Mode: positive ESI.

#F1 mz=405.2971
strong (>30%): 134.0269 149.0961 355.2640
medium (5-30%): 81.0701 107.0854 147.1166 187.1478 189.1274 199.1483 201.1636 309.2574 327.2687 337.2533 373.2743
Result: Fragments with one fitting formula: 149.0961 C10H13O+, 147.1166 C11H15+, 107.0854 C8H11+, 81.0701 C6H9+. Retention 379 s.

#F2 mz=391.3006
strong (>30%): 187.1479 [C14H19+] 201.1637 [C15H21+] 391.2991 [C28H39O+ precursor]
medium (5-30%): 95.0854 [C7H11+] 105.0698 [C8H9+] 107.0857 [C8H11+] 119.0856 [C9H11+] 131.0852 [C10H11+] 145.1010 [C11H13+] 157.1010 [C12H13+] 159.1167 [C12H15+] 161.1325 [C12H17+] 173.1327 [C13H17+] 253.1955 [C19H25+]
Result: Ion formula probably C28H39O+. Retention 378 s.

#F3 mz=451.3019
strong (>30%): 451.3023 [C24H44NaO6+ precursor]
medium (5-30%): 81.0701 [C6H9+] 115.0366 [C3H8NaO3+]
weak (<5%): 72.9604 87.8774 130.9113 256.7110 318.2556 [C21H34O2+•] 446.1965
Result: C24H44NaO6+; most likely C24H44O6 as [M+Na]+. No structure assigned. Retention 373 s.
Chance of each structure for C24H44O6 [M+Na]+: Sorbitan monooleate, CCCCCCCCC=CCCCCCCCC(=O)OCC(O)C1OCC(O)C1O (0.30); other (0.70)

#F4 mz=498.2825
strong (>30%): 88.0394 [C3H6NO2+] 149.0961 [C10H13O+] 155.0103 [C3H8O5P+] 184.0732 [C5H15NO4P+] 313.2726 [C19H37O3+] 411.3250
medium (5-30%): 71.0857 [C5H11+] 95.0856 [C7H11+] 106.0501 [C3H8NO3+] 109.1012 [C8H13+] 185.0766 393.3155 439.3211 457.3319
Result: A weak lead: LPS 16:0, C22H44NO9P, [M+H]+. Retention 369 s.

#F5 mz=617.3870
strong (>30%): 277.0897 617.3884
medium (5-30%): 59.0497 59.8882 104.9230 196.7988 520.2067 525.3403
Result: Fragments with one fitting formula: 59.0497 C3H7O+. Candidate ion formulas, none certain: C36H57O6S+, score 0.24. Retention 379 s.

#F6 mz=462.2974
strong (>30%): 81.0701 [C6H9+] 95.0855 [C7H11+] 126.0217 209.1325 [C16H17+] 290.2829 [C20H36N+] 308.2926 319.2417 337.2520 444.2855 [C23H43NO5P+ loss of H2O]
medium (5-30%): 67.0545 [C5H7+] 107.0855 [C8H11+] 121.1012 [C9H13+] 199.1484 [C15H19+] 208.0635
Result: Composition C23H45NO6P+; not identified further. Another ion of the same compound would help confirm this. Retention 371 s.

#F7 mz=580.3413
strong (>30%): 76.0218 [C2H6NS+] 81.0700 [C6H9+] 162.0219 [C5H8NO3S+] 179.0484
medium (5-30%): 69.0701 [C5H9+] 95.0855 [C7H11+] 109.1011 [C8H13+] 116.0166 [C4H6NOS+] 121.1011 [C9H13+] 130.0499 [C5H8NO3+] 144.0113 [C5H6NO2S+] 149.1328 [C11H17+] 233.0583 [C8H13N2O4S+] 308.0912
Result: Ion formula probably C30H50N3O6S+. Likely class: Carboxylic acids and derivatives. Retention 369 s.

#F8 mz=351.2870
strong (>30%): 351.2872 [C22H39O3+ precursor]
medium (5-30%): 93.0699 [C7H9+] 105.0698 [C8H9+] 115.0327 119.0853 [C9H11+] 125.9285 161.1328 [C12H17+]
weak (<5%): 69.0701 [C5H9+]
Result: Ion formula probably C22H39O3+. A better scan would help confirm this. Retention 366 s.

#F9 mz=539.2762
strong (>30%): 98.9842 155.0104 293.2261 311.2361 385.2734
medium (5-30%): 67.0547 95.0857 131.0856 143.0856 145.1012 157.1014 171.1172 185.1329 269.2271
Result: Fragments with one fitting formula: 171.1172 C13H15+, 157.1014 C12H13+, 145.1012 C11H13+, 143.0856 C11H11+, 131.0856 C10H11+, 95.0857 C7H11+, 67.0547 C5H7+. Candidate ion formulas, none certain: C28H44O8P+, score 0.40. Retention 372 s.

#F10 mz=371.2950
strong (>30%): 81.0701 [C6H9+] 85.0288 [C4H5O2+] 95.0858 [C7H11+] 119.0859 [C9H11+] 135.1172 [C10H15+] 235.1703
medium (5-30%): 57.0705 [C4H9+] 107.0861 [C8H11+] 121.1018 [C9H13+] 133.1013 [C10H13+] 147.1167 [C11H15+] 159.1170 [C12H15+] 161.1330 [C12H17+] 173.1325 [C13H17+]
Result: Composition C25H39O2+; not identified further. Likely class: Steroids and steroid derivatives. A better scan would help confirm this. Retention 371 s.
Chance of each structure for C25H42O4 [M+H-2H2O]+: CC(CC(C)C1CCC2C3C(O)CC4CC(O)CCC4(C)C3CCC12C)C(=O)O (0.07); Homochenodeoxycholic acid, CC(CCCC(=O)O)C1CCC2C3C(O)CC4CC(O)CCC4(C)C3CCC12C (0.04); other (0.89)

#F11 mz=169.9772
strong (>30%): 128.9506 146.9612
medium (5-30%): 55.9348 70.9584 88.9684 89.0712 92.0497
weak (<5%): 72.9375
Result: Reads as inorganic or metal-containing ion. Retention 376 s.

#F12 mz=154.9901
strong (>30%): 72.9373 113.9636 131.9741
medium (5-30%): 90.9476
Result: Reads as inorganic or metal-containing ion. Retention 377 s.

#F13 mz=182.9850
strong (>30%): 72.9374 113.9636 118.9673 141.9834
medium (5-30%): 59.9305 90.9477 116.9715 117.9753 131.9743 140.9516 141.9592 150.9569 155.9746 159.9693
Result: Reads as inorganic or metal-containing ion. Retention 372 s.

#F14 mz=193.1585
strong (>30%): 119.0855 [C9H11+ loss of C4H10O] 133.1012 [C10H13+ loss of C3H8O] 135.0439 175.1481 [C13H19+ loss of H2O] 193.1584 [C13H21O+ precursor]
medium (5-30%): 58.0656 81.0699 [C6H9+] 95.0854 [C7H11+ loss of C6H10O] 105.0698 [C8H9+ loss of C5H12O] 107.0853 [C8H11+ loss of C5H10O] 109.1010 [C8H13+ loss of C5H8O] 111.9681 121.1011 [C9H13+ loss of C4H8O] 147.1170 [C11H15+ loss of C2H6O]
Result: C13H21O+; most likely C13H20O as [M+H]+. No structure assigned. Retention 370 s.

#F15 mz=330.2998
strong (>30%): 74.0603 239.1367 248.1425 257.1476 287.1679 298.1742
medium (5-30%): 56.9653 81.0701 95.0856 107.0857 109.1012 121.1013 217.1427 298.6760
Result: Ion formula probably C19H40NO3+. Some main peaks are unassigned, so the spectrum may be mixed. Retention 367 s.

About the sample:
Sample origin: Mus musculus
Acquired on: Q Exactive
Strain: C57BL/6N
Method: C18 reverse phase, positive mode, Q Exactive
Treatment: MV
Sleep: ad libitum
Time: surgery
Material: stool
Latitude and longitude as deposited: 42.06 N, 87.67 W
Extract: methanol-water (1:1)
Study: ONR Primary - Stool
